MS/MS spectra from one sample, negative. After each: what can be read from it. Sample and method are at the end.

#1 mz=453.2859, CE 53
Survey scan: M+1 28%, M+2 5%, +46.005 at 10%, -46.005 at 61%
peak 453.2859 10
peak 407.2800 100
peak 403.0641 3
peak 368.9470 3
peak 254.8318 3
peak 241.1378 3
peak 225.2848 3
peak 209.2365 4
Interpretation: Tentative composition C25H41O7-. Elutes at 1.0 min.

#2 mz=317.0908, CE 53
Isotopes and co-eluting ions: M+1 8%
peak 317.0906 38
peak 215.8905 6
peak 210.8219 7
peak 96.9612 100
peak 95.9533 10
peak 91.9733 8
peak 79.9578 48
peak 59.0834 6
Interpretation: Reads as calcium adduct ion (CaC12H21O7-). (p = 0.56). Elutes at 2.3 min.

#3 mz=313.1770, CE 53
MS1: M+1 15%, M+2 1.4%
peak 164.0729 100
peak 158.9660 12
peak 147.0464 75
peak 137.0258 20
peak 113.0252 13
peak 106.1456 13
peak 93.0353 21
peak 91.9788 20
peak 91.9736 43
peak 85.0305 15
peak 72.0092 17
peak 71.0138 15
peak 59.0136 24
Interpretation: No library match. No formula scored well. Elutes at 8.4 min.

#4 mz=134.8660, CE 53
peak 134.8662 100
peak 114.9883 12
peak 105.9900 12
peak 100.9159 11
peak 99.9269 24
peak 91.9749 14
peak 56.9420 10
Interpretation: Reads as inorganic or metal-containing ion. (p = 0.65) The spectrum may be mixed. Elutes at 4.2 min.

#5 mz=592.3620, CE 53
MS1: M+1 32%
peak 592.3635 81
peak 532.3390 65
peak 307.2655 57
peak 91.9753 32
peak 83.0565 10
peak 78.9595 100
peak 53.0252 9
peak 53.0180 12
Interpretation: Likely the lipid LPC 20:2 (C28H54NO7P, [M+HCOO]-). (p = 0.79). Elutes at 9.2 min.
Fragment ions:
- 78.9595: O3P-
- 307.2655: C20H35O2-
- 592.3635: C29H55NO9P- (precursor)

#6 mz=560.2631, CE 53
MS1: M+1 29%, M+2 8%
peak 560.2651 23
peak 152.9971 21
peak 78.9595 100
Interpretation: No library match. No formula scored well. Elutes at 8.5 min.

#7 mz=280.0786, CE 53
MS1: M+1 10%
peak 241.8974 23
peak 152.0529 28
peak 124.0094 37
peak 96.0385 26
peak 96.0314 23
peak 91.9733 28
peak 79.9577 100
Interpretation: Reads as calcium adduct ion (CaC13H19NOCl-). (p = 0.52). Elutes at 6.0 min.

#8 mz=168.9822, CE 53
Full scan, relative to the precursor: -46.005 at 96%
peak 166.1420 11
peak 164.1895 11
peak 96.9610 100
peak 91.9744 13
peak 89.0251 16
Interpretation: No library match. No formula scored well. Neutral losses: SO3 to 89.0251. Elutes at 6.4 min.

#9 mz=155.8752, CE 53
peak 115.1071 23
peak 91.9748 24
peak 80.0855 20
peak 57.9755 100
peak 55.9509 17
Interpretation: Reads as inorganic or metal-containing ion. (p = 0.65). Elutes at 4.1 min.

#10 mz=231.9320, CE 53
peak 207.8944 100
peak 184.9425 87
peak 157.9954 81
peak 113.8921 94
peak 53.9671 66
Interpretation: Reads as inorganic or metal-containing ion. (p = 0.65). Elutes at 6.3 min.

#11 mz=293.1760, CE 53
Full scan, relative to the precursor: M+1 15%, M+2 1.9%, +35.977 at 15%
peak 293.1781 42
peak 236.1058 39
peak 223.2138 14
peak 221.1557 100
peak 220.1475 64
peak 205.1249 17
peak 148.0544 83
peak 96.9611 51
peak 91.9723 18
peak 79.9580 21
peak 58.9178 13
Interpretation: Likely formula C17H26O4 ([M-H]-, ion C17H25O4-). This scan alone may not settle the call. (p = 0.91). Elutes at 1.1 min.
Possible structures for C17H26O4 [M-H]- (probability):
- CC(C)(C)C1=CC(O)(CCC(=O)O)C=C(C(C)(C)C)C1=O (0.27)
- (3,5-ditert-butyl-4-hydroxyphenyl) 3-hydroxypropanoate, CC(C)(C)c1cc(OC(=O)CCO)cc(C(C)(C)C)c1O (0.04)
- ethyl 2,5-ditert-butyl-3,4-dihydroxybenzoate, CCOC(=O)c1cc(C(C)(C)C)c(O)c(O)c1C(C)(C)C (0.04)
- none of these (0.65)
Fragment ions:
- 148.0544: C9H8O2-•
- 205.1249: C13H17O2-
- 220.1475: C14H20O2-•
- 221.1557: C14H21O2-
- 236.1058: C13H16O4-•
- 293.1781: C17H25O4- (precursor)

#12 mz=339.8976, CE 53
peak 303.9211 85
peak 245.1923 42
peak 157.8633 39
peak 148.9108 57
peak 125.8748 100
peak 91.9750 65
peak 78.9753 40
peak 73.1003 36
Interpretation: Reads as inorganic or metal-containing ion. (p = 0.65). Elutes at 9.5 min.

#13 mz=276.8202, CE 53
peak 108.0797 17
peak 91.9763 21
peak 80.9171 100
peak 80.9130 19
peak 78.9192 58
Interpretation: Reads as inorganic or metal-containing ion. (p = 0.65). Elutes at 7.7 min.

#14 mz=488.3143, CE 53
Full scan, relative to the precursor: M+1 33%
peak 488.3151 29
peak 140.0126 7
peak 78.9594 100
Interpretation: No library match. Formula candidates: C25H47NO6P- (score 0.86, explains 57%). The first would be C25H48NO6P as [M-H]-. Under C25H47NO6P-: fragments: 140.0126 C2H7NO4P-, 78.9594 O3P-. Elutes at 7.8 min.

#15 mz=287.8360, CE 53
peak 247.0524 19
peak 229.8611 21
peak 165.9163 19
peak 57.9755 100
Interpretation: Reads as inorganic or metal-containing ion. This scan alone may not settle the call. (p = 0.78). Elutes at 2.2 min.

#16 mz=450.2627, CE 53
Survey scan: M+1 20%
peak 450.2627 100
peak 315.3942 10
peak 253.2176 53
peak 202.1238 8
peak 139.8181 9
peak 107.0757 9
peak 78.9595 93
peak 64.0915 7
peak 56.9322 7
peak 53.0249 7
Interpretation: Tentatively the lipid LPE 16:1 (C21H42NO7P, [M-H]-). This scan alone may not settle the call. (p = 0.53). Elutes at 8.1 min.
Fragment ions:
- 78.9595: O3P-
- 202.1238: C13H16NO-
- 253.2176: C16H29O2-
- 450.2627: C21H41NO7P- (precursor)

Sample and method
Organism or sample type: Rattus norvegicus
MS platform: Thermo Q Exactive Orbitrap
Treatment: vehicle (saline)
Health: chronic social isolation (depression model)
Material: serum
Time: 3 weeks treatment
Sample: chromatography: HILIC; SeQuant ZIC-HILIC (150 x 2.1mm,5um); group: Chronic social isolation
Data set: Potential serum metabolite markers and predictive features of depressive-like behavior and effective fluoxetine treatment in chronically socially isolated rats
